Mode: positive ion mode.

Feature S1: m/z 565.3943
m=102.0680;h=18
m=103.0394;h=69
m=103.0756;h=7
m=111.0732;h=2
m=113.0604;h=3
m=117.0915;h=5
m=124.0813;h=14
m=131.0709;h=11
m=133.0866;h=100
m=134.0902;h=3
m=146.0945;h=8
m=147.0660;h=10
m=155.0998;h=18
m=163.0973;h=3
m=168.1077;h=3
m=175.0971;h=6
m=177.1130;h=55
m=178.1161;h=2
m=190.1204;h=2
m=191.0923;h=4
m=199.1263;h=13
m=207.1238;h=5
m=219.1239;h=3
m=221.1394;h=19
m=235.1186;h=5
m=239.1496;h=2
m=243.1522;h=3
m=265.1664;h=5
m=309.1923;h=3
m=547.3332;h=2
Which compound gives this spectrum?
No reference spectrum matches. Formula: undetermined. Low-mass fragments fit 147.0660 C6H11O4+, 133.0866 C6H13O3+, 131.0709 C6H11O3+, 117.0915 C6H13O2+, 103.0756 C5H11O2+, 103.0394 C4H7O3+. Commonly read as 133.0866 (polyethylene glycol unit), though other structures fit. Eluted at 338 s.

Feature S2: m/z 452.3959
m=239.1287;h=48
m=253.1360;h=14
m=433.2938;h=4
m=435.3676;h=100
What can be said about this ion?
Composition C24H54NO6+; not identified further. This scan alone may not settle the call. Eluted at 532 s.

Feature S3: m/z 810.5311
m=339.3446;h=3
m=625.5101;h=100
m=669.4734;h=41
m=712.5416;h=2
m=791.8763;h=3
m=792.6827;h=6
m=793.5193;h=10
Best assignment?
Likely formula C44H76NO10P ([M+H]+, ion C44H77NO10P+). Likely class: Glycerophospholipids. This scan alone may not settle the call. (p = 0.93). Eluted at 945 s.
Peak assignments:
- 625.5101 = C40H67NO4+•

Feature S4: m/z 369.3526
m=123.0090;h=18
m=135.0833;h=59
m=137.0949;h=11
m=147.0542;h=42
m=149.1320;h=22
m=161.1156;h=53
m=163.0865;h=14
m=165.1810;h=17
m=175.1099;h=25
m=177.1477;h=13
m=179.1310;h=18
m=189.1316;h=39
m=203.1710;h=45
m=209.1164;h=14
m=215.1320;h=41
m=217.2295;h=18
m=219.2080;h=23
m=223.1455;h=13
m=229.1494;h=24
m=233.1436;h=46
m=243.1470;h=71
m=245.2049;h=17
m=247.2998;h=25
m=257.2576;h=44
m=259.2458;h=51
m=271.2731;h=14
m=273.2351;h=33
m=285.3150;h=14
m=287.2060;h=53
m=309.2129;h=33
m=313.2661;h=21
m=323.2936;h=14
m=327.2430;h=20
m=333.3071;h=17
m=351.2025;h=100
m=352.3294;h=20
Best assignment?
Composition C27H45+; not identified further. This scan alone may not settle the call. Some main peaks are unassigned, so the spectrum may be mixed. Eluted at 847 s.

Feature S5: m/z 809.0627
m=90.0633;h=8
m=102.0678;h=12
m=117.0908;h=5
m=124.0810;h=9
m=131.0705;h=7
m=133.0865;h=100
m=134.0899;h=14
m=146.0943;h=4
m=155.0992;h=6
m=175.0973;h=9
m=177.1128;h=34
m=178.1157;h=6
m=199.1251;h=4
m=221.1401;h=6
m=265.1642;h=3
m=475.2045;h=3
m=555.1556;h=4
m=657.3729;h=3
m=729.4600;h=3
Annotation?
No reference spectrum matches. Formula: undetermined. Low-mass fragments fit 133.0865 C6H13O3+, 131.0705 C6H11O3+. Commonly read as 133.0865 (polyethylene glycol unit), though other structures fit. Eluted at 414 s.

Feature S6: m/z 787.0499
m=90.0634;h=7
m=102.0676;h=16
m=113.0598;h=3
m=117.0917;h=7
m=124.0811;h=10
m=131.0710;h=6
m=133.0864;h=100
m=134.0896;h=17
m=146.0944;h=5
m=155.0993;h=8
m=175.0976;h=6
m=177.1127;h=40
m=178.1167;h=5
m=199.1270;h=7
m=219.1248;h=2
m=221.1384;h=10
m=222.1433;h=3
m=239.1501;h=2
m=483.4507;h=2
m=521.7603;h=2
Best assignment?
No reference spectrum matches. Formula: undetermined. Low-mass fragments fit 133.0864 C6H13O3+, 131.0710 C6H11O3+, 117.0917 C6H13O2+. Commonly read as 133.0864 (polyethylene glycol unit), though other structures fit. Eluted at 414 s.

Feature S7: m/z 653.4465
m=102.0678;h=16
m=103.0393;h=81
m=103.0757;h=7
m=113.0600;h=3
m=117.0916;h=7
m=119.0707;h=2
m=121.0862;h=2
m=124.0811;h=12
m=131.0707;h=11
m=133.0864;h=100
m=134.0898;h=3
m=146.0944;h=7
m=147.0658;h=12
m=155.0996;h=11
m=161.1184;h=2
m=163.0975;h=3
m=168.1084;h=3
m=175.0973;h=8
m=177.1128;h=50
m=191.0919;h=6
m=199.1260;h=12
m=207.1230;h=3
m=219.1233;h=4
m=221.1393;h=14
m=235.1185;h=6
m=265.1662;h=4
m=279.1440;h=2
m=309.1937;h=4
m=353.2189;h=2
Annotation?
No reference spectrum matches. Formula: undetermined. Low-mass fragments fit 147.0658 C6H11O4+, 133.0864 C6H13O3+, 131.0707 C6H11O3+, 117.0916 C6H13O2+, 103.0757 C5H11O2+, 103.0393 C4H7O3+. Commonly read as 133.0864 (polyethylene glycol unit), though other structures fit. Eluted at 336 s.

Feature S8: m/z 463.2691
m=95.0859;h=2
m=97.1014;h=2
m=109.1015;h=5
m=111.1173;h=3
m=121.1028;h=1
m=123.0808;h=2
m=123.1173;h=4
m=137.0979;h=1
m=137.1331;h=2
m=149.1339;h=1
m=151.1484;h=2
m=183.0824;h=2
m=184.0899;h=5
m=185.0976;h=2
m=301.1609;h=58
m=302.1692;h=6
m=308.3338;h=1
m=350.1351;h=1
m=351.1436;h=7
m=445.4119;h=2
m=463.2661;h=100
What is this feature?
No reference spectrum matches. Formula: undetermined. Low-mass fragments fit 123.1173 C9H15+, 109.1015 C8H13+. Eluted at 694 s.

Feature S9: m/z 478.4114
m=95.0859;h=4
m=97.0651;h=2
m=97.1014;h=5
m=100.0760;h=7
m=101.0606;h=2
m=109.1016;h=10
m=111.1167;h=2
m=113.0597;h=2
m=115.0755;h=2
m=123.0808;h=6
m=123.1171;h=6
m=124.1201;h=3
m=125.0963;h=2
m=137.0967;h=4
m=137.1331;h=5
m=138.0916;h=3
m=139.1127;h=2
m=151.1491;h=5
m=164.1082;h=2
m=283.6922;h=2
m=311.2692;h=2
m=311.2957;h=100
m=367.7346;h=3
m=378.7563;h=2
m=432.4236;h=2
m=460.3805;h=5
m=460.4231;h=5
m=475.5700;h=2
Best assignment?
Likely formula C26H52O6 ([M+NH4]+, ion C26H56NO6+). Some main peaks are unassigned, so the spectrum may be mixed. Eluted at 733 s.

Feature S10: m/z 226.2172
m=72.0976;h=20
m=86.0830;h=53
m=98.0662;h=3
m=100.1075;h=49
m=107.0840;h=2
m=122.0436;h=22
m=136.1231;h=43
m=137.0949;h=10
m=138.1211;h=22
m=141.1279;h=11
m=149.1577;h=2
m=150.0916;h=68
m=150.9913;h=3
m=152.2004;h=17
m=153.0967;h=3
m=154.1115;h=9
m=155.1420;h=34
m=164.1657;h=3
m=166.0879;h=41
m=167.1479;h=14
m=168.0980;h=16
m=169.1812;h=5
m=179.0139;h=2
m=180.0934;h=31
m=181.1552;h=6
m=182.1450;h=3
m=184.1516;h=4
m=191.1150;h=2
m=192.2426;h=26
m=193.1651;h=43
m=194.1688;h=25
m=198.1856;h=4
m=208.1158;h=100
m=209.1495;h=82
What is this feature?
Best ion formula, uncertain: C14H28NO+. This ion alone may not settle the call. Some main peaks are unassigned, so the spectrum may be mixed. Eluted at 582 s.

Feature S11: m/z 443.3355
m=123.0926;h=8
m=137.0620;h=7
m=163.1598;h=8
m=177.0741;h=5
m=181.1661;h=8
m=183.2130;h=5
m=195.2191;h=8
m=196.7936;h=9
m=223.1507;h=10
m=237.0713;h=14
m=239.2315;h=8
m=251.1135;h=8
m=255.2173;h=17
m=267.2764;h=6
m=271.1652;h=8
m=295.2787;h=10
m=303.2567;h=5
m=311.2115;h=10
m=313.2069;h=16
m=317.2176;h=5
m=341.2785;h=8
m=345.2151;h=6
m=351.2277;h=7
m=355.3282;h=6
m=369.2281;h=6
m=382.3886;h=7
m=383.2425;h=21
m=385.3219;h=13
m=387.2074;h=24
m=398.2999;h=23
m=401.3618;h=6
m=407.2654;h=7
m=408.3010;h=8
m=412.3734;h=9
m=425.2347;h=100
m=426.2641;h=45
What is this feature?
Best ion formula, uncertain: C23H48NaO6+. This ion alone may not settle the call. Eluted at 493 s.

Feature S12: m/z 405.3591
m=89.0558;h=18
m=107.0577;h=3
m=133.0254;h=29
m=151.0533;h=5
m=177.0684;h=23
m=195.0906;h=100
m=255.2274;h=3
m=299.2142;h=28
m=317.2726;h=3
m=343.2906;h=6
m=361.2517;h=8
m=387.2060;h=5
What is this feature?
Composition C23H49O5+; not identified further. This scan alone may not settle the call. Some main peaks are unassigned, so the spectrum may be mixed. Eluted at 429 s.

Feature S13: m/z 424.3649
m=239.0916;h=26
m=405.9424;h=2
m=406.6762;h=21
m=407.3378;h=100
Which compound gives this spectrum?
Likely Laureth-5, CCCCCCCCCCCCOCCOCCOCCOCCOCCO or a close isomer (C22H46O6, [M+NH4]+). Likely class: Organooxygen compounds. This scan alone may not settle the call. (p = 0.74). Eluted at 448 s.
Peak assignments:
- 407.3378 = C22H47O6+ (NH3 lost)
Chance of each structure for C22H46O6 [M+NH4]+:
- Laureth-5, CCCCCCCCCCCCOCCOCCOCCOCCOCCO: 0.40
- CCCCCCCCCCC(C)OCCOCCOCCOCCOCCO: 0.15
- CCCCCCCCCC(CC)OCCOCCOCCOCCOCCO: 0.04
- CCCCCCCC(CCCC)OCCOCCOCCOCCOCCO: 0.03
- not listed: 0.38

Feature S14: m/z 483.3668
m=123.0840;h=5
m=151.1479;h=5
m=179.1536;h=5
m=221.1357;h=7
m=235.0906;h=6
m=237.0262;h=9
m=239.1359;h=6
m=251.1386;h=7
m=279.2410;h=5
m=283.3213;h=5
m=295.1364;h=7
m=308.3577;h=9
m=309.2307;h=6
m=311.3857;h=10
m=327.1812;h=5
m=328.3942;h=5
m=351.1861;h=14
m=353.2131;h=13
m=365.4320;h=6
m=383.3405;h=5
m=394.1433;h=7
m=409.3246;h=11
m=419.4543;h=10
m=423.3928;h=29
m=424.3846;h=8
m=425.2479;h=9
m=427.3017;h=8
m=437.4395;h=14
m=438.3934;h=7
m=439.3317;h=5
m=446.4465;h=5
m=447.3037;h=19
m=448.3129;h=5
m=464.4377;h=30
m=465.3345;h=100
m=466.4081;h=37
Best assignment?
Best ion formula, uncertain: C26H52NaO6+. This ion alone may not settle the call. Eluted at 733 s.

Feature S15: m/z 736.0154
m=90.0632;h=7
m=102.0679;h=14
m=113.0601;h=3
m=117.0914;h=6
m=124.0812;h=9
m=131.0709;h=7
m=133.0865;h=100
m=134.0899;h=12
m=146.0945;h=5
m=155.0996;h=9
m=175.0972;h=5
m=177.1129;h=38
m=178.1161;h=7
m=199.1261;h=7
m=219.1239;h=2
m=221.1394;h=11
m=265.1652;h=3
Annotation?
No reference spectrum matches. Formula: undetermined. Low-mass fragments fit 133.0865 C6H13O3+, 131.0709 C6H11O3+, 117.0914 C6H13O2+. Commonly read as 133.0865 (polyethylene glycol unit), though other structures fit. Eluted at 391 s.

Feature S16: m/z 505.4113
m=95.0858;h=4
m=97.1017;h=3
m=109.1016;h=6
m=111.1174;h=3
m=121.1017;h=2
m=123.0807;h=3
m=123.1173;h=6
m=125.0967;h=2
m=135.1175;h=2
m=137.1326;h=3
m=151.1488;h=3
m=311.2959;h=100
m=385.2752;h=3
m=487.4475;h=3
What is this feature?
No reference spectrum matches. Formula candidates: C28H57O7+, score 0.78. If right, neutral C28H56O7, [M+H]+. If C28H57O7+: assigned ions: 311.2959 C20H39O2+, 123.1173 C9H15+, 109.1016 C8H13+. Eluted at 713 s.

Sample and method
Species: Homo sapiens
Instrument: LTQ Orbitrap Velos
Preparation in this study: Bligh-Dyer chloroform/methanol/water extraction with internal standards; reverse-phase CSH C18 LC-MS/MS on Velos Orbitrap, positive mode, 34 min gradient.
Material: cells
Strain: HEK293T-ACE2
Treatment: SARS-CoV-2 infection (USA-WA1/2020)
Time: 24 h
Project: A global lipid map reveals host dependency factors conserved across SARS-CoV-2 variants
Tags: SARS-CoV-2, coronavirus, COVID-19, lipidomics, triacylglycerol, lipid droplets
